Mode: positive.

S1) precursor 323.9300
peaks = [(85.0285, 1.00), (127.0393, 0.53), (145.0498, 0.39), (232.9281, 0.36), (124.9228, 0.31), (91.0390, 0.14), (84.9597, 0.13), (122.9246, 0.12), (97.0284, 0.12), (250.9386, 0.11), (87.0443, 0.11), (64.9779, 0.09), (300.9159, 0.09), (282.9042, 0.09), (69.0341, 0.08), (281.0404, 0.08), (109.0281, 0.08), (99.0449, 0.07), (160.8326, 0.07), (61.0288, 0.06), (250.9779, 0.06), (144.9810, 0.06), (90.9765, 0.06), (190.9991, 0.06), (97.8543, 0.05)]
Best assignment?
Fragments with one fitting formula: 99.0449 C5H7O2+, 91.0390 C3H7O3+, 87.0443 C4H7O2+, 85.0285 C4H5O2+, 61.0288 C2H5O2+. No formula scored well. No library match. RT = 15 s

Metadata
Acquired on: Q Exactive
Method: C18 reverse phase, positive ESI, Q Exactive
Run type: blank
